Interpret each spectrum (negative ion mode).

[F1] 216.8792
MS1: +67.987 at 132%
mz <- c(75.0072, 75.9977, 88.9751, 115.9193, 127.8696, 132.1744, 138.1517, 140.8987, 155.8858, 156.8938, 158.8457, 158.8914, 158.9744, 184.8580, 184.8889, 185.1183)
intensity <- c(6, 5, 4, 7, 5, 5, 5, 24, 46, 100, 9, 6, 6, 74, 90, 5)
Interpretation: Likely inorganic or metal-containing ion. tR 1913 s. Energy setting: 21.5.

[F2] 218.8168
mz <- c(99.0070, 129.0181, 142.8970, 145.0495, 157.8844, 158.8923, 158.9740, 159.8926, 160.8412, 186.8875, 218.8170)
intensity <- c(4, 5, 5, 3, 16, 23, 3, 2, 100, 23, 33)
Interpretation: Likely inorganic or metal-containing ion. The spectrum may be mixed. tR 1913 s. Energy setting: 21.5.

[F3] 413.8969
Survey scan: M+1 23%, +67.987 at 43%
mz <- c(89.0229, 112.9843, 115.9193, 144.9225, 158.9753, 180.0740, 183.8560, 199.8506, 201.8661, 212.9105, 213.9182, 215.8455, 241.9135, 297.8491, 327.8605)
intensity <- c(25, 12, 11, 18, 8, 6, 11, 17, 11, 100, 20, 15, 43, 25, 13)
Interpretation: Likely inorganic or metal-containing ion. tR 1912 s. Energy setting: 21.5.

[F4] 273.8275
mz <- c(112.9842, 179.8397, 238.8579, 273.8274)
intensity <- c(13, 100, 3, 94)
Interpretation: Likely inorganic or metal-containing ion. This scan alone may not settle the call. tR 1914 s. Energy setting: 21.5.

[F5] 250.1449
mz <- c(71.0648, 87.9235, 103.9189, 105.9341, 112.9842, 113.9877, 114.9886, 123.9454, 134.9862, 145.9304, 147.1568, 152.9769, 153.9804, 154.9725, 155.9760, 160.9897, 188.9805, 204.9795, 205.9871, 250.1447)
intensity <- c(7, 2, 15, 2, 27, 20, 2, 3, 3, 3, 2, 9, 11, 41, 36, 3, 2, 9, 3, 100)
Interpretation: Likely inorganic or metal-containing ion. The spectrum may be mixed. tR 1912 s. Energy setting: 21.5.

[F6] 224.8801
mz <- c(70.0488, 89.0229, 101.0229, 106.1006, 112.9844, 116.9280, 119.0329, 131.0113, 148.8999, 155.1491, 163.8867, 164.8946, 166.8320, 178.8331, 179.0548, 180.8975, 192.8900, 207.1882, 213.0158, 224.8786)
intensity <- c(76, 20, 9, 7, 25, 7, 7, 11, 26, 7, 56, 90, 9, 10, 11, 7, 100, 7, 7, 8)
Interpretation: Likely inorganic or metal-containing ion. The spectrum may be mixed. tR 1912 s. Energy setting: 21.5.

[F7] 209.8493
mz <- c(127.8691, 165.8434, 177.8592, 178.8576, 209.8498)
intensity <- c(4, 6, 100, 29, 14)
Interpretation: Likely inorganic or metal-containing ion. tR 1911 s. Energy setting: 21.5.

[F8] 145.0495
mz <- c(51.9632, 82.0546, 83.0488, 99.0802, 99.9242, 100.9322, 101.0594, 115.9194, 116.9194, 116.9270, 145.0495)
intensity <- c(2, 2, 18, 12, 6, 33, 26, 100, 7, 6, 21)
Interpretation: Likely inorganic or metal-containing ion. This scan alone may not settle the call. The spectrum may be mixed. tR 1913 s. Energy setting: 21.5.

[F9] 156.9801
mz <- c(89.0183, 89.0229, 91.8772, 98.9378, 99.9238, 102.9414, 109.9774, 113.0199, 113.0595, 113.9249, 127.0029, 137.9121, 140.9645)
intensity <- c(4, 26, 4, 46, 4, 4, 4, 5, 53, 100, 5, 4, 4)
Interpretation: Likely inorganic or metal-containing ion. The spectrum may be mixed. tR 1912 s. Energy setting: 21.5.

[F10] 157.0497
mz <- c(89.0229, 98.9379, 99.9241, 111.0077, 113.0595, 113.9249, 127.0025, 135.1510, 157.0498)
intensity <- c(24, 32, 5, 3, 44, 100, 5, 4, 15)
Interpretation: Likely inorganic or metal-containing ion. This scan alone may not settle the call. The spectrum may be mixed. tR 1909 s. Energy setting: 21.5.

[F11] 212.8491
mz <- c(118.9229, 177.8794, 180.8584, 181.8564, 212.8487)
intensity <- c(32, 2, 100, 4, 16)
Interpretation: Likely inorganic or metal-containing ion. The spectrum may be mixed. tR 1909 s. Energy setting: 21.5.

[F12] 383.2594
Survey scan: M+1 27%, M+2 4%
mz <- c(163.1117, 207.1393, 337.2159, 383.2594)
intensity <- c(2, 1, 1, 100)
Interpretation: C25H35O3-; most likely C25H36O3 as [M-H]-. No structure assigned. tR 1913 s. Energy setting: 21.5.

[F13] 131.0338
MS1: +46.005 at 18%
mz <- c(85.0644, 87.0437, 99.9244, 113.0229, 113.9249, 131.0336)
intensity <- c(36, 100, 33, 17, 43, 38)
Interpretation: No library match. No confident formula. Losses from the precursor: H2O to 113.0229, CO2 to 87.0437. tR 1913 s. Energy setting: 21.5.

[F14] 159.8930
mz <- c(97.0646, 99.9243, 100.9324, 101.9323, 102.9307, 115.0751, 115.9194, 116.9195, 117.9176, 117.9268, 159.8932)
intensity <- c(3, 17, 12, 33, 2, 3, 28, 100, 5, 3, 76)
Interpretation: Likely inorganic or metal-containing ion. The spectrum may be mixed. tR 1910 s. Energy setting: 21.5.

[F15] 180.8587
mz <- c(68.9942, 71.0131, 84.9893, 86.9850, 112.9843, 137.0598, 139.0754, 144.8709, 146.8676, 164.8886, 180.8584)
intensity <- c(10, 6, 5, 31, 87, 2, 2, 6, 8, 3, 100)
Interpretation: Likely inorganic or metal-containing ion. The spectrum may be mixed. tR 1910 s. Energy setting: 21.5.

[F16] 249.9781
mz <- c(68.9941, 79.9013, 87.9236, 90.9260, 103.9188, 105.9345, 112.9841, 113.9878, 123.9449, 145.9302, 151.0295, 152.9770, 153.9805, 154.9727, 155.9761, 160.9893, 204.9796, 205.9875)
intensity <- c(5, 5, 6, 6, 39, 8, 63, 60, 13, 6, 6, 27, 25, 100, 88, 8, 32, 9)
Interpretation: Likely inorganic or metal-containing ion. The spectrum may be mixed. tR 1911 s. Energy setting: 21.5.

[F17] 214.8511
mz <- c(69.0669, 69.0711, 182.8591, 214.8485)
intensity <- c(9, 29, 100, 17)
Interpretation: Likely inorganic or metal-containing ion. The spectrum may be mixed. tR 1911 s. Energy setting: 21.5.

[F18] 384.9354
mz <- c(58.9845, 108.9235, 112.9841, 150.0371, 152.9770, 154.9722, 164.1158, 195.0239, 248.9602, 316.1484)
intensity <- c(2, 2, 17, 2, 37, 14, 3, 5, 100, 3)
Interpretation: Likely inorganic or metal-containing ion. The spectrum may be mixed. tR 1910 s. Energy setting: 21.5.

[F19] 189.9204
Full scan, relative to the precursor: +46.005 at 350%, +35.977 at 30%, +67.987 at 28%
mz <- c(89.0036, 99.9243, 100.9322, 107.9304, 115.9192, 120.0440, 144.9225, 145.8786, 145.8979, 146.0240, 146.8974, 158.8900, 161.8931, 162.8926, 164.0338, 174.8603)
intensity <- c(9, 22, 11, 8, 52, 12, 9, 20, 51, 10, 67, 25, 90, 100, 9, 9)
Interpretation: Likely inorganic or metal-containing ion. tR 1912 s. Energy setting: 21.5.

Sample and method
Species: Solanum lycopersicum
Acquired on: Thermo Q Exactive Plus Orbitrap
Study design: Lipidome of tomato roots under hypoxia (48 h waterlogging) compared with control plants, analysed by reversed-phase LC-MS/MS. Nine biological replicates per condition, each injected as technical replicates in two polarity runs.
Sample: method: C30 reversed phase, negative mode; extract: isopropanol/chloroform/methanol lipid extraction; treatment: hypoxia (48 h waterlogging); material: roots; strain: Moneymaker
Data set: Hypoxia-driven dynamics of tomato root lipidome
